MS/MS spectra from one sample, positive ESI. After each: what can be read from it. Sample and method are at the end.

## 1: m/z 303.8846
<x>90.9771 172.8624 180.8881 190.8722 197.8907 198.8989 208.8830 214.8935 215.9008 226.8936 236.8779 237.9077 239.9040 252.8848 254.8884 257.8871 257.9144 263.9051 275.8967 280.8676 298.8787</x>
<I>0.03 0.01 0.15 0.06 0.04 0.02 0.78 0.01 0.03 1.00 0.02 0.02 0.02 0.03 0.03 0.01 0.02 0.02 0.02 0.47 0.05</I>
Reads as inorganic or metal-containing ion. RT = 27 s

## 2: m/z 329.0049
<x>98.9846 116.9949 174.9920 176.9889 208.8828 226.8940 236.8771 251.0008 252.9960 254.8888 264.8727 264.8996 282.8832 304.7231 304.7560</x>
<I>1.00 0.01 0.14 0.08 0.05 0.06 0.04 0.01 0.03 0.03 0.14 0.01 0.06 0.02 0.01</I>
Reads as inorganic or metal-containing ion. RT = 32 s

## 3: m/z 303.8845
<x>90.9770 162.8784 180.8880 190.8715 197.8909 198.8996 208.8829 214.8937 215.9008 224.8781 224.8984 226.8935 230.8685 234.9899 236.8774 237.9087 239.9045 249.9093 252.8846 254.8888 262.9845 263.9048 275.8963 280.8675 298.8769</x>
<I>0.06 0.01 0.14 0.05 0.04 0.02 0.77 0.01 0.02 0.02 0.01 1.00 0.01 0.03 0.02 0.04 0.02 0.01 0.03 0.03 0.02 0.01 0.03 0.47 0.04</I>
Reads as inorganic or metal-containing ion. RT = 32 s

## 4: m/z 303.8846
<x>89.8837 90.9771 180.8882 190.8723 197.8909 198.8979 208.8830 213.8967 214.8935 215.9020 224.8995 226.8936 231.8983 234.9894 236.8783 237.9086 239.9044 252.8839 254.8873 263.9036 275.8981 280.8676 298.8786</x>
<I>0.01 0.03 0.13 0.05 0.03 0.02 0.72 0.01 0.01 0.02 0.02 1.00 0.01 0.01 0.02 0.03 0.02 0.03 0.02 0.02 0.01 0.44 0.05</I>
Reads as inorganic or metal-containing ion. RT = 38 s

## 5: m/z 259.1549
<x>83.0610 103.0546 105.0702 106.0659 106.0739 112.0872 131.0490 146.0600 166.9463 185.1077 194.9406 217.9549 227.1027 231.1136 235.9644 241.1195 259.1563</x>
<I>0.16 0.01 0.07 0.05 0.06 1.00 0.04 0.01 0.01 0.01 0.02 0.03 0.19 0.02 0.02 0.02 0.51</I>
Tentative composition C14H19N4O+. RT = 41 s.
Fragment ions: 259.1563 C14H19N4O+ precursor; 112.0872 C5H10N3+; 106.0659 C7H8N+; 105.0702 C8H9+; 83.0610 C4H7N2+

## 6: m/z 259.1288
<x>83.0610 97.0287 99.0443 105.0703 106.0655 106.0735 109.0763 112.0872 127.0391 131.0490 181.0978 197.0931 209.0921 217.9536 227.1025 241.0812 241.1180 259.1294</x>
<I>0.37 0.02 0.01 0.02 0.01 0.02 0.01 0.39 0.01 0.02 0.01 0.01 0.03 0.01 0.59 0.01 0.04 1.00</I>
Likely formula C11H18N2O5 ([M+H]+, ion C11H19N2O5+). RT = 42 s.
Fragment ions: 259.1294 C11H19N2O5+ precursor; 241.1180 C11H17N2O4+ (loss of H2O); 227.1025 C10H15N2O4+ (loss of CH4O); 209.0921 C10H13N2O3+ (loss of CH6O2); 83.0610 C4H7N2+

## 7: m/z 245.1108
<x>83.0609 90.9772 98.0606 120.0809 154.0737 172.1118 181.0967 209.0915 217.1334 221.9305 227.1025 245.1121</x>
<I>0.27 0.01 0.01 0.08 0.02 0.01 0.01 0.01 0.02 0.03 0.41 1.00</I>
Low-mass fragments fit 120.0809 C8H10N+, 83.0609 C4H7N2+. Possible markers: 120.0809 (phenylalanine immonium). RT = 43 s

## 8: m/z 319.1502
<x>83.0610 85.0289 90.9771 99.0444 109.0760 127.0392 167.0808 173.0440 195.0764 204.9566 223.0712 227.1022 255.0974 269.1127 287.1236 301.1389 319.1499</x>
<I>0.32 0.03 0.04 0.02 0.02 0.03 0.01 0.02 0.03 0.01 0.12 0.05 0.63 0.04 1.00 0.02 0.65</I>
Losses from the precursor: CH4O to 287.1236. Low-mass fragments fit 83.0610 C4H7N2+. RT = 45 s

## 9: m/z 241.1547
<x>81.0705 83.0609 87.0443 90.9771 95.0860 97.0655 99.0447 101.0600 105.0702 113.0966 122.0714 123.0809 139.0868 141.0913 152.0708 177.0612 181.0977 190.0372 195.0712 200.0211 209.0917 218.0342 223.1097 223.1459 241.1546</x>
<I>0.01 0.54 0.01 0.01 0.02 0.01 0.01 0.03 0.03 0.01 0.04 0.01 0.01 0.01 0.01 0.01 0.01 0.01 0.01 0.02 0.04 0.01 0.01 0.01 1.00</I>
Likely formula C12H20N2O3 ([M+H]+, ion C12H21N2O3+). RT = 46 s.
Fragment ions: 241.1546 C12H21N2O3+ precursor; 105.0702 C8H9+; 101.0600 C5H9O2+; 83.0609 C4H7N2+

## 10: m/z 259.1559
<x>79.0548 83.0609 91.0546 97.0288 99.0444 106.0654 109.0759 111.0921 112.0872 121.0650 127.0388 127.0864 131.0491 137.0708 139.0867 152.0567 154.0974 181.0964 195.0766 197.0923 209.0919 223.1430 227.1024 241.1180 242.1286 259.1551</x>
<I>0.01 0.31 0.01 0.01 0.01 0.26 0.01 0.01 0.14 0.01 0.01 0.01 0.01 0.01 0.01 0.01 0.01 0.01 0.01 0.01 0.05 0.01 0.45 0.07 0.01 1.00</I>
Tentative composition C14H19N4O+. RT = 49 s.
Fragment ions: 259.1551 C14H19N4O+ precursor; 112.0872 C5H10N3+; 106.0654 C7H8N+; 83.0609 C4H7N2+

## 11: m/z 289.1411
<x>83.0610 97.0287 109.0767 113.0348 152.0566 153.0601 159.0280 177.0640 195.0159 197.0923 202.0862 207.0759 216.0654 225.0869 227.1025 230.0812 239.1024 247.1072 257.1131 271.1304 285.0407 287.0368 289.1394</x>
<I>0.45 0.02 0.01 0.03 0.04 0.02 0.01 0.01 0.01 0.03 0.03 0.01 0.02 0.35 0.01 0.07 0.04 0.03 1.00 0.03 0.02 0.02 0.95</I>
Tentative formulas, best first: C13H17N6O2+ (80% of fragment height). Top candidate: [M+H]+ of C13H16N6O2. Under C13H17N6O2+: assigned ions: 257.1131 C12H13N6O+, 225.0869 C11H9N6+, 152.0566 C5H6N5O+, 83.0610 C4H7N2+. RT = 52 s

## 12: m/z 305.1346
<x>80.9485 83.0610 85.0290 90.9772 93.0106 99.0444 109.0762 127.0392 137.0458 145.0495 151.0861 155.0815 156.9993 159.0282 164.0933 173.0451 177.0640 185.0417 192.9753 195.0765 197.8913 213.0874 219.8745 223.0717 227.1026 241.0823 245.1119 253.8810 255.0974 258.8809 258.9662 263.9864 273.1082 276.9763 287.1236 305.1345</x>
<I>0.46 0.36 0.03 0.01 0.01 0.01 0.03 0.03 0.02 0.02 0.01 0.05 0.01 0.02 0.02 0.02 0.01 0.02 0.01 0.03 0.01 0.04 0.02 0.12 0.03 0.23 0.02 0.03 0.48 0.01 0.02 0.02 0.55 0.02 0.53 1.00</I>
Likely formula C12H20N2O7 ([M+H]+, ion C12H21N2O7+). RT = 53 s.
Fragment ions: 305.1345 C12H21N2O7+ precursor; 287.1236 C12H19N2O6+ (loss of H2O); 273.1082 C11H17N2O6+ (loss of CH4O); 255.0974 C11H15N2O5+ (loss of CH6O2); 241.0823 C10H13N2O5+ (loss of C2H8O2); 227.1026 C10H15N2O4+ (loss of C2H6O3); 223.0717 C10H11N2O4+ (loss of C2H10O3); 213.0874 C9H13N2O4+ (loss of C3H8O3); 195.0765 C9H11N2O3+; 159.0282 C6H7O5+; 155.0815 C7H11N2O2+; 127.0392 C6H7O3+; 109.0762 C6H9N2+; 85.0290 C4H5O2+; 83.0610 C4H7N2+

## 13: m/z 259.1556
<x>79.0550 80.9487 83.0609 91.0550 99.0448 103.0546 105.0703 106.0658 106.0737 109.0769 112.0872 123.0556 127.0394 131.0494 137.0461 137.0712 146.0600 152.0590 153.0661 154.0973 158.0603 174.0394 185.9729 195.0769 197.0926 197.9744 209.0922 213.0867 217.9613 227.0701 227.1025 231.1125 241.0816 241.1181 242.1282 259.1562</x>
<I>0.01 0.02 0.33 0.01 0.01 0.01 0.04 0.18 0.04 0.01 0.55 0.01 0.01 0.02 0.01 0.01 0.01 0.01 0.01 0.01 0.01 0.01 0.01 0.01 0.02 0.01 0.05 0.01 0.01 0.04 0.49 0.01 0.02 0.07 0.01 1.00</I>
Tentative composition C14H19N4O+. RT = 54 s.
Fragment ions: 259.1562 C14H19N4O+ precursor; 112.0872 C5H10N3+; 106.0658 C7H8N+; 105.0703 C8H9+; 83.0609 C4H7N2+

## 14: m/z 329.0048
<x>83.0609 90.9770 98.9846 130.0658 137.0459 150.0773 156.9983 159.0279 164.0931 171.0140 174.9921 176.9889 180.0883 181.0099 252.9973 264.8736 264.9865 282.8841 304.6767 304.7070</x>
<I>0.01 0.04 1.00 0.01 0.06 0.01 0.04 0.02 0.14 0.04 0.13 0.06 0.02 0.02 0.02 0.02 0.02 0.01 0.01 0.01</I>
Likely formula C10H14N2O4S2 ([M+K]+, ion C10H14KN2O4S2+). Likely class: Benzene and substituted derivatives. A better scan would help confirm this. RT = 59 s.
Fragment ions: 176.9889 C6H6KN2S+; 171.0140 C4H11O3S2+; 98.9846 C2H4KO2+

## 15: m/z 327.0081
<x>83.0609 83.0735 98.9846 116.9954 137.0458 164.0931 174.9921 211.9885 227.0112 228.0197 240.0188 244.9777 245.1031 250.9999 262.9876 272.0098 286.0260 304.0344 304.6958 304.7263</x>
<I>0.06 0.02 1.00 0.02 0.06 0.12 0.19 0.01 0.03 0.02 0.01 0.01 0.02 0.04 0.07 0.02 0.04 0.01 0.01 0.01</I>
Tentative composition C9H19Cl3O4P+. RT = 60 s

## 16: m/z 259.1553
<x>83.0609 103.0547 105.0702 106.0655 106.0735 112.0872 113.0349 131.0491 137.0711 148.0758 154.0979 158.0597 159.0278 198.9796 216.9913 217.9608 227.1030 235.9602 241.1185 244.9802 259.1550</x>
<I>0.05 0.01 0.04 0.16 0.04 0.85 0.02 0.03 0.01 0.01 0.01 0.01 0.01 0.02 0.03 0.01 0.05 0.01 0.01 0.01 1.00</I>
Likely formula C14H18N4O ([M+H]+, ion C14H19N4O+). RT = 60 s.
Ranked candidates for C14H18N4O [M+H]+: 3-amino-N-[2-(1H-imidazol-5-yl)ethyl]-3-phenylpropanamide, NC(CC(=O)NCCc1cnc[nH]1)c1ccccc1 (0.21); 2-amino-N-[2-(1H-imidazol-5-yl)ethyl]-3-phenylpropanamide, NC(Cc1ccccc1)C(=O)NCCc1cnc[nH]1 (0.07); none of these (0.72)
Fragment ions: 259.1550 C14H19N4O+ precursor; 112.0872 C5H10N3+; 106.0655 C7H8N+; 105.0702 C8H9+; 83.0609 C4H7N2+

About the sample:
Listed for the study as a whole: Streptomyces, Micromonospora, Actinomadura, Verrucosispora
Instrument: Q Exactive
Material: bacterial culture crude extract
Extract: ethyl acetate
Medium: medium A1
Time: 7 days
Method: Q Exactive, C18, positive mode
Strain: PTE-031
Data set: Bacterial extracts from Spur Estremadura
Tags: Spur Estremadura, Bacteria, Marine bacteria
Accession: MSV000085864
